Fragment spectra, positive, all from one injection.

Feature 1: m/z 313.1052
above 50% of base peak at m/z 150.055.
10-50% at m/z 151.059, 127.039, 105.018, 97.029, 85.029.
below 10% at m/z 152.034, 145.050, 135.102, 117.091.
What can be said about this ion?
Fragments with one fitting formula: 135.102 C6H15O3+, 105.018 C3H5O4+, 85.029 C4H5O2+. RT 0.5 min.

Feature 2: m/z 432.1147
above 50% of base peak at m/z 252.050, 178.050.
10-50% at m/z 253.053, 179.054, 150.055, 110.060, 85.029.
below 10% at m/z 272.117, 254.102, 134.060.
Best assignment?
C17H22NO12+; most likely C17H21NO12 as [M+H]+. No structure assigned. Confidence 0.85. RT 0.8 min.
Peak assignments: 85.029 C4H5O2+; 110.060 C6H8NO+; 134.060 C8H8NO+; 150.055 C8H8NO2+; 178.050 C9H8NO3+; 252.050 C11H10NO6+; 254.102 C12H16NO5+

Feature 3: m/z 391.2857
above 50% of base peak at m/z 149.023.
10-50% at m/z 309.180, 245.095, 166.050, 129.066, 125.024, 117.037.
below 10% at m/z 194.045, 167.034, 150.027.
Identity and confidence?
Tentatively Dioctyl Phthalate, CCCCCCCCOC(=O)c1ccccc1C(=O)OCCCCCCCC or a related isomer (C24H38O4, [M+H]+). Confidence 0.56. RT 0.9 min.
Peak assignments: 125.024 C6H5O3+; 149.023 C8H5O3+; 167.034 C8H7O4+

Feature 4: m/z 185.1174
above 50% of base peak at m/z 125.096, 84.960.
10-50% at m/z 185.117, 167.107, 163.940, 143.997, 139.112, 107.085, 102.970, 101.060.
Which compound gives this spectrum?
C10H17O3+; most likely C10H16O3 as [M+H]+. No structure assigned. Confidence 0.85. RT 1.3 min.
Peak assignments: 101.060 C5H9O2+ loss of C5H8O; 107.085 C8H11+ loss of C2H6O3; 125.096 C8H13O+ loss of C2H4O2; 139.112 C9H15O+ loss of CH2O2; 167.107 C10H15O2+ loss of H2O; 185.117 C10H17O3+ (precursor)

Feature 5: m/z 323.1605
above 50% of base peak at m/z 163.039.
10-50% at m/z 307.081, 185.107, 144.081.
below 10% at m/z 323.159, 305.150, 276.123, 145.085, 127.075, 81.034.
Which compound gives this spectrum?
C16H23N2O5+; most likely C16H22N2O5 as [M+H]+. No structure assigned. A better scan would help confirm this. Confidence 0.88. RT 1.5 min.
Ranked candidates for C16H22N2O5 [M+H]+: 0.06 OCC1OC(O)C(NCCc2c[nH]c3ccccc23)C(O)C1O (in silico); 0.05 NCCc1cn(C2OC(CO)C(O)C(O)C2O)c2ccccc12; 0.89 other
Peak assignments: 81.034 C5H5O+; 127.075 C7H11O2+; 144.081 C10H10N+; 163.039 C9H7O3+; 185.107 C12H13N2+; 276.123 C15H18NO4+ loss of CH5NO; 305.150 C16H21N2O4+ loss of H2O; 323.159 C16H23N2O5+ (precursor)

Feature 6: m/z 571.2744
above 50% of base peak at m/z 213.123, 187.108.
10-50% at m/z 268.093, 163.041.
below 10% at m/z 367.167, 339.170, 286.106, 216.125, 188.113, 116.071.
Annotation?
C24H39N6O10+; most likely C24H38N6O10 as [M+H]+. No structure assigned. Confidence 0.76. RT 1.5 min.
Peak assignments: 116.071 C5H10NO2+; 187.108 C8H15N2O3+; 213.123 C10H17N2O3+; 216.125 C11H14N5+; 268.093 C11H14N3O5+; 367.167 C21H23N2O4+

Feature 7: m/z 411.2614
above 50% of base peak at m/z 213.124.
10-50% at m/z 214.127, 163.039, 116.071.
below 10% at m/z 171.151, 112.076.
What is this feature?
[M+H]+ of C20H34N4O5; probably CC(C)C(N)C(=O)NC(C(=O)N1CCCC1C(=O)N1CCCC1C(=O)O)C(C)C or a near isomer. Confidence 0.76. RT 1.5 min.
Ranked candidates for C20H34N4O5 [M+H]+: 0.76 CC(C)C(N)C(=O)NC(C(=O)N1CCCC1C(=O)N1CCCC1C(=O)O)C(C)C; 0.24 other
Peak assignments: 112.076 C6H10NO+; 116.071 C5H10NO2+; 163.039 C9H7O3+; 213.124 C10H17N2O3+

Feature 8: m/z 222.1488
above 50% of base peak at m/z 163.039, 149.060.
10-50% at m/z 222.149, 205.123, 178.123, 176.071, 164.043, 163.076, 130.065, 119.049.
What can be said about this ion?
Best ion formula, uncertain: C13H20NO2+. Confidence 0.86. RT 1.6 min.
Peak assignments: 119.049 C8H7O+; 149.060 C9H9O2+ loss of C4H11N; 163.076 C10H11O2+ loss of C3H9N; 178.123 C11H16NO+ loss of C2H4O; 205.123 C13H17O2+ loss of NH3; 222.149 C13H20NO2+ (precursor)

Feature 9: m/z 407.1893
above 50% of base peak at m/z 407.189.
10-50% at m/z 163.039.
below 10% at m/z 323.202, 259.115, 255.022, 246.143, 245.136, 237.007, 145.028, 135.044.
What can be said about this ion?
Neutral losses: C6H10O5 to 245.136. RT 1.6 min.

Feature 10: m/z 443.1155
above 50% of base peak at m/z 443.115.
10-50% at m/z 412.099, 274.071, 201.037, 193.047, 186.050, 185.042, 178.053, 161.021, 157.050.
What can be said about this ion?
No annotation. RT 1.7 min.

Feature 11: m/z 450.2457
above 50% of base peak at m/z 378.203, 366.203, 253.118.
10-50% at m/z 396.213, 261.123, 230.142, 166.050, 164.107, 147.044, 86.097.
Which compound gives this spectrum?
Probably not a sample metabolite as such: magnesium adduct ion, MgC18H39N4O5Cl+. Confidence 0.74. RT 1.8 min.

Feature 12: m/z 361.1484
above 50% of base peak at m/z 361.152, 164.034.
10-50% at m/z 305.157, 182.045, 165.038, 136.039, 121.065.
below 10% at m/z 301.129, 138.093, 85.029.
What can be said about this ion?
Fragments with one fitting formula: 85.029 C4H5O2+. RT 1.8 min.

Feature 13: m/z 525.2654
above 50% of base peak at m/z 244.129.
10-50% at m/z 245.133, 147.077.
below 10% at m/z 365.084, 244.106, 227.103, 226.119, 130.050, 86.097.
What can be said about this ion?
C23H37N6O8+; most likely C23H36N6O8 as [M+H]+. No structure assigned. Class: Polypeptides. Confidence 0.88. RT 1.9 min.
Ranked candidates for C23H36N6O8 [M+H]+: 0.09 CC(C)CC(NC(=O)CNC(=O)C1CCC(=O)N1)C(=O)N1CCCC1C(=O)NC(CCC(N)=O)C(=O)O (in silico); 0.04 CCC(C)C(NC(=O)CNC(=O)C1CCC(=O)N1)C(=O)N1CCCC1C(=O)NC(CCC(N)=O)C(=O)O (in silico); 0.87 other
Peak assignments: 86.097 C5H12N+; 130.050 C5H8NO3+; 147.077 C5H11N2O3+; 226.119 C10H16N3O3+; 244.129 C10H18N3O4+

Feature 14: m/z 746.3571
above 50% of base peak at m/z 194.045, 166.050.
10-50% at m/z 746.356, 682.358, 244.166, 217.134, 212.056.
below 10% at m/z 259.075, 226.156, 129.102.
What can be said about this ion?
C35H52N7O9S+; most likely C35H51N7O9S as [M+H]+. No structure assigned. A better scan would help confirm this. Confidence 0.75. RT 2.1 min.
Ranked candidates for C35H51N7O9S [M+H]+: 0.15 CS(=O)CCC(NC(=O)C1CCC(=O)N1)C(=O)N1CCCC1C(=O)NC(Cc1ccccc1)C(=O)N1CCCC1C(=O)NC(CCCCN)C(=O)O (in silico); 0.85 other
Peak assignments: 129.102 C6H13N2O+; 217.134 C13H17N2O+; 226.156 C11H20N3O2+; 244.166 C11H22N3O3+; 746.356 C35H52N7O9S+ (precursor)

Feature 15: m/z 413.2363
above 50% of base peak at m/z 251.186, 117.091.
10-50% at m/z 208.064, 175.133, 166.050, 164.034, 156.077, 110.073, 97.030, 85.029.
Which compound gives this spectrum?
Fragments with one fitting formula: 97.030 C5H5O2+, 85.029 C4H5O2+. RT 2.2 min.

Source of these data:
Source: Zea mays
Acquired on: Q-Exactive
Preparation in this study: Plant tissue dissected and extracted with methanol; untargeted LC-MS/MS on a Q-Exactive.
Treatment: untreated control
Extract: methanol
Material: corn plant tissue
Title: Corn-Bacillus Interaction V
Tags: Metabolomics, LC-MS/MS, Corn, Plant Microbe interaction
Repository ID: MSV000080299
